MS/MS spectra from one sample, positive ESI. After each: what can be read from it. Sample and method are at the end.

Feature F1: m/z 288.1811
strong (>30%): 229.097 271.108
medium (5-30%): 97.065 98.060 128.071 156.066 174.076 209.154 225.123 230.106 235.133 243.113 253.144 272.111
Ion formula C14H26NO5+; adduct and structure open. A better scan would help confirm this. Much of the strong signal is not assigned to this ion. Observed at 162 s.

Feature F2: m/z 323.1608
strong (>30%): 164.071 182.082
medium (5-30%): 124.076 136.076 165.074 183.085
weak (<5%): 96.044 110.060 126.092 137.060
Tentative composition C16H23N2O5+. Estimated probability 0.51. Observed at 162 s.
Assigned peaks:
- 182.082 = C9H12NO3+
- 164.071 = C9H10NO2+
- 136.076 = C8H10NO+
- 124.076 = C7H10NO+

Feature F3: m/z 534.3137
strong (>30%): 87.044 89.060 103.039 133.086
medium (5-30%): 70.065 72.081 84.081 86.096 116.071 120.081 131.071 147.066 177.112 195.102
Tentative composition C22H48NO13+. Estimated probability 0.54. Observed at 163 s.
Assigned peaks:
- 195.102 = C11H15O3+
- 177.112 = C8H17O4+
- 147.066 = C6H11O4+
- 133.086 = C6H13O3+
- 131.071 = C6H11O3+
- 103.039 = C4H7O3+
- 89.060 = C4H9O2+
- 87.044 = C4H7O2+

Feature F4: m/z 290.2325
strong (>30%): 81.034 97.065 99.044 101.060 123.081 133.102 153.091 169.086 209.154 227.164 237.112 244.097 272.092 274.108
Tentative composition C15H32NO4+. Estimated probability 0.79. Observed at 163 s.
Assigned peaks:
- 227.164 = C13H23O3+
- 209.154 = C13H21O2+
- 153.091 = C9H13O2+
- 133.102 = C10H13+
- 123.081 = C8H11O+
- 101.060 = C5H9O2+
- 99.044 = C5H7O2+
- 97.065 = C6H9O+
- 81.034 = C5H5O+

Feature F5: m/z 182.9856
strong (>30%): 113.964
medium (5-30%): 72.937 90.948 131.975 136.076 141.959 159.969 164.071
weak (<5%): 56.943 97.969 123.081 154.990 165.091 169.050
Reads as inorganic or metal-containing ion. Estimated probability 0.80. Observed at 163 s.

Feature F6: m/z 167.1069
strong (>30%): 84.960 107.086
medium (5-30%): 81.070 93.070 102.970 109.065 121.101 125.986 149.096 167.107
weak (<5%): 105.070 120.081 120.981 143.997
Ion C10H15O2+, likely [M+H]+ of C10H14O2; structure open. Much of the strong signal is not assigned to this ion. Observed at 163 s.

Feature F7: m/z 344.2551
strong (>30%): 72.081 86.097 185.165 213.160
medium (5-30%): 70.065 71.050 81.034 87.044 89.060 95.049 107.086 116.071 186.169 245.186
[M+H]+ of C17H33N3O4; a weak lead is Val-Leu-Ile, CCC(C)C(NC(=O)C(CC(C)C)NC(=O)C(N)C(C)C)C(=O)O or something close to it. Class: Polypeptides. Estimated probability 0.51. Observed at 165 s.
Assigned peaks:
- 245.186 = C12H25N2O3+
- 213.160 = C11H21N2O2+
- 185.165 = C10H21N2O+
- 116.071 = C5H10NO2+
- 107.086 = C8H11+
- 95.049 = C6H7O+
- 87.044 = C4H7O2+
- 86.097 = C5H12N+
- 81.034 = C5H5O+
- 72.081 = C4H10N+
- 71.050 = C4H7O+
- 70.065 = C4H8N+
Structure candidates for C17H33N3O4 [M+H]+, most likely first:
- Val-Ile-Ile, CCC(C)C(NC(=O)C(NC(=O)C(N)C(C)C)C(C)CC)C(=O)O: 0.06
- Val-Ile-Leu, CCC(C)C(NC(=O)C(N)C(C)C)C(=O)NC(CC(C)C)C(=O)O: 0.04
- Val-Leu-Ile, CCC(C)C(NC(=O)C(CC(C)C)NC(=O)C(N)C(C)C)C(=O)O: 0.03
- other: 0.87

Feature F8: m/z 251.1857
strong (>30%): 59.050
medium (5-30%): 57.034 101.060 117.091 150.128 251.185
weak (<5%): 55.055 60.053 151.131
Tentatively Tetrapropylene glycol, CC(O)COC(C)COC(C)COC(C)CO (C12H26O5, [M+H]+). Estimated probability 0.51. Observed at 165 s.
Assigned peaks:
- 251.185 = precursor
- 117.091 = C6H13O2+
- 101.060 = C5H9O2+
- 59.050 = C3H7O+
- 57.034 = C3H5O+
- 55.055 = C4H7+
Structure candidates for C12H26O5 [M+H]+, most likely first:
- Tetrapropylene glycol, CC(O)COC(C)COC(C)COC(C)CO: 0.51
- CC(O)COCC(C)OC(C)COCC(C)O: 0.07
- 1-[2-[2-(2-hydroxypropoxy)propoxy]propoxy]propan-2-ol, CC(O)COCC(C)OCC(C)OCC(C)O: 0.06
- 3-[3-[3-(3-hydroxypropoxy)propoxy]propoxy]propan-1-ol, OCCCOCCCOCCCOCCCO: 0.04
- other: 0.32

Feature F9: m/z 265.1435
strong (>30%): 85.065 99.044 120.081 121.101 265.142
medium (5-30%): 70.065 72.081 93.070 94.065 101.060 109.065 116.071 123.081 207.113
Fragments with one fitting formula: 123.081 C8H11O+, 121.101 C9H13+, 120.081 C8H10N+, 116.071 C5H10NO2+, 109.065 C7H9O+, 101.060 C5H9O2+, 99.044 C5H7O2+, 94.065 C6H8N+, 93.070 C7H9+, 85.065 C5H9O+, 72.081 C4H10N+, 70.065 C4H8N+. Often a marker: 120.081 (phenylalanine immonium), 70.065 (proline immonium); isomers are possible. Observed at 167 s.

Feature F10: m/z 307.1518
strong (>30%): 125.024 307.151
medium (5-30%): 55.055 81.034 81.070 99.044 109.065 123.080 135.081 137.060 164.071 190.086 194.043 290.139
Fragments with one fitting formula: 135.081 C9H11O+, 125.024 C6H5O3+, 123.080 C8H11O+, 109.065 C7H9O+, 99.044 C5H7O2+, 81.070 C6H9+, 81.034 C5H5O+, 55.055 C4H7+. Observed at 169 s.

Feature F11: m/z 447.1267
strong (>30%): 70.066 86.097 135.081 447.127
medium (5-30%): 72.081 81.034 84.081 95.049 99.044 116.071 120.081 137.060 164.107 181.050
Fragments with one fitting formula: 164.107 C10H14NO+, 137.060 C8H9O2+, 135.081 C9H11O+, 120.081 C8H10N+, 116.071 C5H10NO2+, 99.044 C5H7O2+, 95.049 C6H7O+, 86.097 C5H12N+, 84.081 C5H10N+, 81.034 C5H5O+, 72.081 C4H10N+, 70.066 C4H8N+. Often a marker: 86.097 (leucine or isoleucine immonium), 84.081 (lysine or pipecolate immonium), 70.066 (proline immonium); isomers are possible. Formula candidates: C17H23N2O12+, score 0.18. Observed at 169 s.

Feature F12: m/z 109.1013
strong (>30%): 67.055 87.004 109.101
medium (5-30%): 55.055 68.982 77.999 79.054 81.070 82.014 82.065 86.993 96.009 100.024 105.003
Ion formula C8H13+; adduct and structure open. A better scan would help confirm this. Much of the strong signal is not assigned to this ion. Observed at 170 s.

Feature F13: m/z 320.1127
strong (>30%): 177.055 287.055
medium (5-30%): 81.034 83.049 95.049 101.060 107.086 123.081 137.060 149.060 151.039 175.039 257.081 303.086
Tentative composition C16H18NO6+. Estimated probability 0.87. Observed at 172 s.
Assigned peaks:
- 303.086 = C16H15O6+
- 257.081 = C15H13O4+
- 177.055 = C10H9O3+
- 175.039 = C10H7O3+
- 151.039 = C8H7O3+
- 149.060 = C9H9O2+
- 137.060 = C8H9O2+
- 123.081 = C8H11O+
- 107.086 = C8H11+
- 101.060 = C5H9O2+
- 95.049 = C6H7O+
- 83.049 = C5H7O+
- 81.034 = C5H5O+

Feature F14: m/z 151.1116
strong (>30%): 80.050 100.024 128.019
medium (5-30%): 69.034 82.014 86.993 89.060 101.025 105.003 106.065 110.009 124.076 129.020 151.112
Ion formula C10H15O+; adduct and structure open. Much of the strong signal is not assigned to this ion. Observed at 173 s.

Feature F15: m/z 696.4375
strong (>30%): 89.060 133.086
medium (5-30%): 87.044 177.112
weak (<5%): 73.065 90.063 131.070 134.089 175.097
Likely HO-PEG15-OH, OCCOCCOCCOCCOCCOCCOCCOCCOCCOCCOCCOCCOCCOCCOCCO (C30H62O16, [M+NH4]+). Estimated probability 0.89. Observed at 174 s.
Assigned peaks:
- 177.112 = C8H17O4+ (*CCOCCOCCOCCO)
- 133.086 = C6H13O3+ (*CCOCCOCCO)
- 131.070 = C6H11O3+
- 89.060 = C4H9O2+ (*CCOCCO)
- 87.044 = C4H7O2+
Structure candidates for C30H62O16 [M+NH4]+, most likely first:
- HO-PEG15-OH, OCCOCCOCCOCCOCCOCCOCCOCCOCCOCCOCCOCCOCCOCCOCCO: 0.89
- other: 0.11

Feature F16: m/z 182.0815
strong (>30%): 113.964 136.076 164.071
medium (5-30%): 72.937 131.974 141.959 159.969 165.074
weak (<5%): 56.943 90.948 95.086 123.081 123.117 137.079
Ion C9H12NO3+, likely [M+H]+ of C9H11NO3; structure open. Much of the strong signal is not assigned to this ion. Observed at 174 s.

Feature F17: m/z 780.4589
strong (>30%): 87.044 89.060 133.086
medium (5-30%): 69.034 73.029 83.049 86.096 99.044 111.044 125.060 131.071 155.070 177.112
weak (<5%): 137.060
Fragments with one fitting formula: 155.070 C8H11O3+, 133.086 C6H13O3+, 131.071 C6H11O3+, 125.060 C7H9O2+, 111.044 C6H7O2+, 99.044 C5H7O2+, 89.060 C4H9O2+, 87.044 C4H7O2+, 86.096 C5H12N+, 83.049 C5H7O+, 73.029 C3H5O2+, 69.034 C4H5O+. Often a marker: 133.086 (polyethylene glycol unit), 89.060 (polyethylene glycol unit); isomers are possible. Observed at 175 s.

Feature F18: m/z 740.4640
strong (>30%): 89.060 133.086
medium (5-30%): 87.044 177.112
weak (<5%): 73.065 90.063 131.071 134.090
Likely HO-PEG16-OH, OCCOCCOCCOCCOCCOCCOCCOCCOCCOCCOCCOCCOCCOCCOCCOCCO (C32H66O17, [M+NH4]+). Estimated probability 0.84. Observed at 176 s.
Assigned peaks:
- 177.112 = C8H17O4+ (*CCOCCOCCOCCO)
- 133.086 = C6H13O3+ (*CCOCCOCCO)
- 89.060 = C4H9O2+ (*CCOCCO)
- 87.044 = C4H7O2+
Structure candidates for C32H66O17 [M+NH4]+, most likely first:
- HO-PEG16-OH, OCCOCCOCCOCCOCCOCCOCCOCCOCCOCCOCCOCCOCCOCCOCCOCCO: 0.84
- other: 0.16

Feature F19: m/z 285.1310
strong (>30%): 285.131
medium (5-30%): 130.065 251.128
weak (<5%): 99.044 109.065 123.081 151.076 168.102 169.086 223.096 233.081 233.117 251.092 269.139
Fragments with one fitting formula: 130.065 C9H8N+, 123.081 C8H11O+, 109.065 C7H9O+, 99.044 C5H7O2+. Often a marker: 130.065 (indole methylene); isomers are possible. Observed at 177 s.

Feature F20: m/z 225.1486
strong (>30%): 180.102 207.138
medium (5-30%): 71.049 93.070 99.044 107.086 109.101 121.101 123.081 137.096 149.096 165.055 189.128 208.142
Ion C13H21O3+, likely [M+H]+ of C13H20O3; structure open. Estimated probability 0.92. Observed at 178 s.
Assigned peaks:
- 207.138 = C13H19O2+
- 189.128 = C13H17O+
- 149.096 = C10H13O+
- 137.096 = C9H13O+
- 123.081 = C8H11O+
- 121.101 = C9H13+
- 109.101 = C8H13+
- 107.086 = C8H11+
- 99.044 = C5H7O2+
- 93.070 = C7H9+
- 71.049 = C4H7O+

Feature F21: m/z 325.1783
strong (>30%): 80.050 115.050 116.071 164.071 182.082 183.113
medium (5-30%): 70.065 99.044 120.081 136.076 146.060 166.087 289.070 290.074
Fragments with one fitting formula: 136.076 C8H10NO+, 120.081 C8H10N+, 116.071 C5H10NO2+, 115.050 C4H7N2O2+, 99.044 C5H7O2+, 80.050 C5H6N+, 70.065 C4H8N+. Often a marker: 120.081 (phenylalanine immonium), 70.065 (proline immonium); isomers are possible. Observed at 179 s.

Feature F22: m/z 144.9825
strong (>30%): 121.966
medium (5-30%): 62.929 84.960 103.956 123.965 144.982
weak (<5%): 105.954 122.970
Reads as inorganic or metal-containing ion. Estimated probability 0.80. Observed at 180 s.

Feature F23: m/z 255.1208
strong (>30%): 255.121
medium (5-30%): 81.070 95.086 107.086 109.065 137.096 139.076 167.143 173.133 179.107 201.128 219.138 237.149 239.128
Ion C11H20NaO5+, likely [M+Na]+ of C11H20O5; structure open. Estimated probability 0.73. Observed at 180 s.
Assigned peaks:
- 255.121 = precursor
- 179.107 = C11H15O2+
- 139.076 = C8H11O2+
- 137.096 = C9H13O+
- 109.065 = C7H9O+
- 107.086 = C8H11+
- 95.086 = C7H11+
- 81.070 = C6H9+

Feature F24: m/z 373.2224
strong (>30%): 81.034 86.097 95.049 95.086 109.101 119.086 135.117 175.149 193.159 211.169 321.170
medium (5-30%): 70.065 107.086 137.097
Mass differences fit C6H10O5 to 211.169, C6H12O6 to 193.159. Fragments with one fitting formula: 137.097 C9H13O+, 135.117 C10H15+, 119.086 C9H11+, 109.101 C8H13+, 107.086 C8H11+, 95.086 C7H11+, 95.049 C6H7O+, 86.097 C5H12N+, 81.034 C5H5O+, 70.065 C4H8N+. Often a marker: 86.097 (leucine or isoleucine immonium), 70.065 (proline immonium); isomers are possible. Observed at 181 s.

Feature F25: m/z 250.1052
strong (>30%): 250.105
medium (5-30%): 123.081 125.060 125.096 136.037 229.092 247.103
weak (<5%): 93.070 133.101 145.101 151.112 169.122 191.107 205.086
Tentative composition C11H17NNaO4+. A better scan would help confirm this. Estimated probability 0.79. Observed at 184 s.
Assigned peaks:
- 250.105 = precursor
- 169.122 = C10H17O2+
- 151.112 = C10H15O+
- 136.037 = C5H7NNaO2+
- 133.101 = C10H13+
- 125.096 = C8H13O+
- 125.060 = C7H9O2+
- 123.081 = C8H11O+
- 93.070 = C7H9+

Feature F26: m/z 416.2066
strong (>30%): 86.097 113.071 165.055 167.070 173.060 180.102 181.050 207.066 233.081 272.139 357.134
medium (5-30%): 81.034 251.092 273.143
Tentative composition C23H30NO6+. Estimated probability 0.60. Observed at 185 s.
Assigned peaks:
- 357.134 = C20H21O6+
- 251.092 = C13H15O5+
- 233.081 = C13H13O4+
- 207.066 = C11H11O4+
- 181.050 = C9H9O4+
- 180.102 = C10H14NO2+
- 173.060 = C11H9O2+
- 167.070 = C9H11O3+
- 165.055 = C9H9O3+
- 86.097 = C5H12N+
- 81.034 = C5H5O+

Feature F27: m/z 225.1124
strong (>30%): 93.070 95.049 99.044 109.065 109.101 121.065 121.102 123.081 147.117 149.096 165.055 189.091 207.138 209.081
Ion formula C12H17O4+; adduct and structure open. Estimated probability 0.99. Observed at 186 s.
Assigned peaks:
- 209.081 = C11H13O4+
- 189.091 = C12H13O2+
- 165.055 = C9H9O3+
- 149.096 = C10H13O+
- 147.117 = C11H15+
- 123.081 = C8H11O+
- 121.102 = C9H13+
- 121.065 = C8H9O+
- 109.101 = C8H13+
- 109.065 = C7H9O+
- 99.044 = C5H7O2+
- 95.049 = C6H7O+
- 93.070 = C7H9+

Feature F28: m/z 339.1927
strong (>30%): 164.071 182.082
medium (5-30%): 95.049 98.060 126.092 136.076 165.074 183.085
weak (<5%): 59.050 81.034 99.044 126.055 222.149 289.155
Fragments with one fitting formula: 136.076 C8H10NO+, 126.092 C7H12NO+, 98.060 C5H8NO+, 95.049 C6H7O+. Formula candidates: C17H27N2O5+, score 0.09. Observed at 186 s.

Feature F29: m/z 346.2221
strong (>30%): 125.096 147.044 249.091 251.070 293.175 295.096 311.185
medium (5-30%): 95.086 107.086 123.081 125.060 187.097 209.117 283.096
Ion C17H32NO6+, likely [M+NH4]+ of C17H28O6; structure open. A better scan would help confirm this. Estimated probability 0.86. Observed at 186 s.
Assigned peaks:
- 311.185 = C17H27O5+
- 293.175 = C17H25O4+
- 187.097 = C9H15O4+
- 147.044 = C9H7O2+
- 125.096 = C8H13O+
- 125.060 = C7H9O2+
- 123.081 = C8H11O+
- 107.086 = C8H11+
- 95.086 = C7H11+

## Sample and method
Organism or sample type: Homo sapiens
Instrument: Q Exactive
Study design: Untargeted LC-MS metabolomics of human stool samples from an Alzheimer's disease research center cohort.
Sample: material: stool
Data set: U19 Stanford ADRC Samples
